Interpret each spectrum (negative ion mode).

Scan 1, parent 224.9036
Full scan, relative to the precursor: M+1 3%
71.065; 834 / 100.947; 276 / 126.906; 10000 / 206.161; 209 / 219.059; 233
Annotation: Likely inorganic or metal-containing ion. (p = 0.65). RT 1503 s. Energy setting: 37.

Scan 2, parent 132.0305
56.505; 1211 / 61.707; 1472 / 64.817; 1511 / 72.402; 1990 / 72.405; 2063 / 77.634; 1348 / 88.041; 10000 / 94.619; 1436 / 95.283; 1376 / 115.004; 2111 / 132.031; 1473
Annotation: Peaks explained: 115.004 C4H3O4-, 88.041 C3H6NO2-. [M-H]- of C4H7NO4, probably Aspartic acid, NC(CC(=O)O)C(=O)O. RT 1533 s. Energy setting: 37.

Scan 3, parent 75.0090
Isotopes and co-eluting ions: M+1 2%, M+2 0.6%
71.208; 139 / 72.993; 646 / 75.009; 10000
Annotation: The ion is C2H3O3-. This scan alone may not settle the call. RT 1535 s. Energy setting: 37.

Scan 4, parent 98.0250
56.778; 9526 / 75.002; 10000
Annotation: Tentative composition C4H4NO2-. Another ion of the same compound would help confirm this. Some main peaks are unassigned, so the spectrum may be mixed. RT 1534 s. Energy setting: 37.

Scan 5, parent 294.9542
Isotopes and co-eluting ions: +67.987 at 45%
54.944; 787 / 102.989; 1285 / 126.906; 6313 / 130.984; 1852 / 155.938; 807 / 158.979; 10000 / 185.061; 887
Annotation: Likely inorganic or metal-containing ion. (p = 0.80). RT 1515 s. Energy setting: 37.

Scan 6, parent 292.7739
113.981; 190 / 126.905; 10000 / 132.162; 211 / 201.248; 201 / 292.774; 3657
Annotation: Likely inorganic or metal-containing ion. (p = 0.65). RT 1501 s. Energy setting: 37.

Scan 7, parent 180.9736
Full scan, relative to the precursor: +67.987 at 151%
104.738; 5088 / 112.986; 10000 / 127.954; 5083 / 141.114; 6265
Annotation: Tentative composition C3HF3NaO4-. Another ion of the same compound would help confirm this. Some main peaks are unassigned, so the spectrum may be mixed. RT 1507 s. Energy setting: 37.

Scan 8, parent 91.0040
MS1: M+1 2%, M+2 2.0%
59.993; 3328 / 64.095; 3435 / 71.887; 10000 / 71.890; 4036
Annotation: Tentative composition C2H3O4-. Some main peaks are unassigned, so the spectrum may be mixed. RT 1503 s. Energy setting: 37.

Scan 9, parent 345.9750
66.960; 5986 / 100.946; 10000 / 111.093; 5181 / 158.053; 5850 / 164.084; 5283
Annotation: Likely inorganic or metal-containing ion. This scan alone may not settle the call. (p = 0.78). RT 1521 s. Energy setting: 37.

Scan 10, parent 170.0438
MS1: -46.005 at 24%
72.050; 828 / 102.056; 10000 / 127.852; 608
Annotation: Tentative composition C5H9NNaO4-. Another ion of the same compound would help confirm this. (p = 0.81). RT 1509 s. Energy setting: 37.

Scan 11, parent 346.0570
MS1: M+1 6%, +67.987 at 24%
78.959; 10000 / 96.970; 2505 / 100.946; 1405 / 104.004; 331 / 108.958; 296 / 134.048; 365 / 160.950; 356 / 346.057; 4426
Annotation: Main product ions: 96.970 H2O4P-, 78.959 O3P-. [M-H]- of C10H14N5O7P, probably adenosine 5'-monophosphate, Nc1ncnc2c1ncn2C1OC(COP(=O)(O)O)C(O)C1O. Class: Purine nucleotides. (p = 0.84). RT 1530 s. Energy setting: 37.
Structure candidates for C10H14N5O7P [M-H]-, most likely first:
  adenosine 5'-monophosphate, Nc1ncnc2c1ncn2C1OC(COP(=O)(O)O)C(O)C1O (0.84)
  none of these (0.16)

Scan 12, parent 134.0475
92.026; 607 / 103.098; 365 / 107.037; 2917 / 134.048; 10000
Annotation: Fragments: 107.037 C4H3N4-, 92.026 C4H2N3-. Tentatively Adenine, Nc1nc[nH]c2ncnc1-2 (C5H5N5, [M-H]-). (p = 0.56). RT 1537 s. Energy setting: 37.
Structure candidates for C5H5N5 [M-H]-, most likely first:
  Adenine, Nc1nc[nH]c2ncnc1-2 (0.56)
  1H-Pyrazolo[3,4-d]pyrimidin-4-amine, Nc1ncnc2[nH]ncc12 (0.16)
  none of these (0.28)

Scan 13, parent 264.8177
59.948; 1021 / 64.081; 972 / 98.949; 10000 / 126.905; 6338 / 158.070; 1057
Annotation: Likely inorganic or metal-containing ion. (p = 0.65). RT 1510 s. Energy setting: 37.

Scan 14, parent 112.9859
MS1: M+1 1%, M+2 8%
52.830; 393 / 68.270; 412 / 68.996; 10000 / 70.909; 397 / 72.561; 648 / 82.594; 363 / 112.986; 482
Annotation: Ion C2F3O2-, likely [M-H]- of C2HF3O2; structure open. This scan alone may not settle the call. (p = 0.92). RT 1508 s. Energy setting: 37.
Structure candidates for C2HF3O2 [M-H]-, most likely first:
  Trifluoroacetic acid, O=C(O)C(F)(F)F (0.44)
  2,2-difluoro-2-hydroxyacetyl fluoride, O=C(F)C(O)(F)F (0.13)
  fluoro 2,2-difluoroacetate, O=C(OF)C(F)F (0.03)
  none of these (0.40)

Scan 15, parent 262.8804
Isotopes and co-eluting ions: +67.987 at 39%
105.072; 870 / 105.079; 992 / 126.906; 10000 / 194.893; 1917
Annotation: Likely inorganic or metal-containing ion. (p = 0.65). RT 1517 s. Energy setting: 37.

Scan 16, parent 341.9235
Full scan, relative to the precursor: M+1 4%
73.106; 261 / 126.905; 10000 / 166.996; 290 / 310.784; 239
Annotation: Likely inorganic or metal-containing ion. (p = 0.65). RT 1506 s. Energy setting: 37.

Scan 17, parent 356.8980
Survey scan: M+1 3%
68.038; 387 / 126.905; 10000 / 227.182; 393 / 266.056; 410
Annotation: Likely inorganic or metal-containing ion. (p = 0.65). RT 1529 s. Energy setting: 37.

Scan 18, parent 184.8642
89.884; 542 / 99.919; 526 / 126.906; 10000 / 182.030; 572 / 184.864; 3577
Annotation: Likely inorganic or metal-containing ion. (p = 0.65). RT 1504 s. Energy setting: 37.

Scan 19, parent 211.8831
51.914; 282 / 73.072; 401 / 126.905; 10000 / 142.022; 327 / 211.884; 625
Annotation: Likely inorganic or metal-containing ion. (p = 0.65). RT 1530 s. Energy setting: 37.

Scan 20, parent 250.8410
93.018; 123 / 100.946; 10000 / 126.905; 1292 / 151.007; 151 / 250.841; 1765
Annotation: Likely inorganic or metal-containing ion. (p = 0.65). RT 1523 s. Energy setting: 37.

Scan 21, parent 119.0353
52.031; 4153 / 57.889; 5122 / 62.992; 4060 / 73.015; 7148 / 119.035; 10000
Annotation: The ion is C4H7O4-. Some main peaks are unassigned, so the spectrum may be mixed. RT 1508 s. Energy setting: 37.

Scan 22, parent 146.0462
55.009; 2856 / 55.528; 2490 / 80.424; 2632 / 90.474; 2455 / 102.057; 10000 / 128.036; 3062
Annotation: Fragment formulas: 128.036 C5H6NO3-, 102.057 C4H8NO2-. [M-H]- of C5H9NO4: glutamic acid, NC(CCC(=O)O)C(=O)O. Class: Carboxylic acids and derivatives. (p = 0.93). RT 1532 s. Energy setting: 37.
Structure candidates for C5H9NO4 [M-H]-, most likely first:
  glutamic acid, NC(CCC(=O)O)C(=O)O (0.93)
  none of these (0.07)

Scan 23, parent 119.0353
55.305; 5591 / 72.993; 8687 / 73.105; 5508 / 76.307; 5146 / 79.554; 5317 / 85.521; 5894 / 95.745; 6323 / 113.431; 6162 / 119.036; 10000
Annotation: The ion is C4H7O4-. This scan alone may not settle the call. Some main peaks are unassigned, so the spectrum may be mixed. RT 1533 s. Energy setting: 37.

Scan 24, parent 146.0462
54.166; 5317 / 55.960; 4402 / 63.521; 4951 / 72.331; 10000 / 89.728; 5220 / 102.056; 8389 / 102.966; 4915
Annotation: Ion C5H8NO4-, likely [M-H]- of C5H9NO4; structure open. Some main peaks are unassigned, so the spectrum may be mixed. RT 1507 s. Energy setting: 37.

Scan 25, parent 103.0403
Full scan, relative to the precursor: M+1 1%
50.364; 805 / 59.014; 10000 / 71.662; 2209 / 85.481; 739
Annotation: The ion is C4H7O3-. This scan alone may not settle the call. (p = 0.98). RT 1523 s. Energy setting: 37.

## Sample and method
Sample origin: Mus musculus
Mass spectrometer: Thermo Q Exactive Plus Orbitrap
Preparation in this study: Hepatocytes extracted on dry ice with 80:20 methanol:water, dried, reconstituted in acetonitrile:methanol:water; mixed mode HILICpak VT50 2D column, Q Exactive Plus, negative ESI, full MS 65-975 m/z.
Genotype: wild type
Treatment: 5 mM glutamine resupply after glutamine-free medium
Time: 60 min after glutamine
Material: primary hepatocytes
Sample: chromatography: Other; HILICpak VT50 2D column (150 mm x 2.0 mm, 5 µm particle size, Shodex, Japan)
Data set: GLS2KO vs WT mouse hepatocytes
Repository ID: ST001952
